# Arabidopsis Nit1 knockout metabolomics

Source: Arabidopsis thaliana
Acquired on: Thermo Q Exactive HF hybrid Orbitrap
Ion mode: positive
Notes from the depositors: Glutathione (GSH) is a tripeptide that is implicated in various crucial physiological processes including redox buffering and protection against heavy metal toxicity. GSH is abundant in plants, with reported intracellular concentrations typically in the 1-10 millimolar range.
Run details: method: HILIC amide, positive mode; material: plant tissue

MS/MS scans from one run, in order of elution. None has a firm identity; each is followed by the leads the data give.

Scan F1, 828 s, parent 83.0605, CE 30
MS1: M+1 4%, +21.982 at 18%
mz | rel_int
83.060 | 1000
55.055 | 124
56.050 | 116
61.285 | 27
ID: Ion C4H7N2+, likely [M+H]+ of C4H6N2; structure open.

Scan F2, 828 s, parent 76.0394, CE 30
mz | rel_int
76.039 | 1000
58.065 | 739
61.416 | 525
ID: Composition C2H6NO2+; not identified further. A better scan would help confirm this. Some main peaks are unassigned, so the spectrum may be mixed.

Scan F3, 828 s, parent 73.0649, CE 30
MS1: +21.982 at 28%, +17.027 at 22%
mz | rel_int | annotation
55.055 | 1000 | C4H7+ (loss of H2O)
73.065 | 220 | C4H9O+ precursor
56.058 | 41 | 
53.039 | 32 | 
62.623 | 28 | 
ID: Ion C4H9O+, likely [M+H]+ of C4H8O; structure open.
Structure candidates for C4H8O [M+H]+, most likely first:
  Tetrahydrofuran, C1CCOC1, p=34%
  Butanone, CCC(C)=O, p=8%
  2-methylpropanal, CC(C)C=O, p=6%
  Cyclobutanol, OC1CCC1, p=3%
  none of these, p=49%

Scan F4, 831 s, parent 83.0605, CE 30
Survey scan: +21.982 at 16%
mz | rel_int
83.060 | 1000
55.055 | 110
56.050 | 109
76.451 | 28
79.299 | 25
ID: Ion C4H7N2+, likely [M+H]+ of C4H6N2; structure open.

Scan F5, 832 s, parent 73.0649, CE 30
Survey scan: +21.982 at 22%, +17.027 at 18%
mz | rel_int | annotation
55.055 | 1000 | C4H7+ (loss of H2O)
73.065 | 224 | C4H9O+ precursor
53.039 | 34 | 
54.709 | 27 | 
69.087 | 22 | 
ID: Ion C4H9O+, likely [M+H]+ of C4H8O; structure open.
Structure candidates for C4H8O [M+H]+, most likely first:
  2-methylpropanal, CC(C)C=O, p=30%
  Butanone, CCC(C)=O, p=20%
  Butanal, CCCC=O, p=6%
  none of these, p=44%

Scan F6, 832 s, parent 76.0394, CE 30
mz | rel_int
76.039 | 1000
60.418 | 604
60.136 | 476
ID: Composition C2H6NO2+; not identified further. A better scan would help confirm this. Some main peaks are unassigned, so the spectrum may be mixed.

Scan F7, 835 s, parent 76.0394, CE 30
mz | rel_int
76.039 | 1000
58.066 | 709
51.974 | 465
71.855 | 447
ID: Composition C2H6NO2+; not identified further. A better scan would help confirm this. Some main peaks are unassigned, so the spectrum may be mixed.

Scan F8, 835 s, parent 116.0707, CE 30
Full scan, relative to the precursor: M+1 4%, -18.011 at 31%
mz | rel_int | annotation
70.065 | 1000 | C4H8N+ (loss of CH2O2)
116.071 | 297 | C5H10NO2+ precursor
56.561 | 25 | 
ID: Ion C5H10NO2+, likely [M+H]+ of C5H9NO2; structure open. A better scan would help confirm this.
Structure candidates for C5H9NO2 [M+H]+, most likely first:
  Proline, O=C(O)C1CCCN1, p=32%
  none of these, p=68%
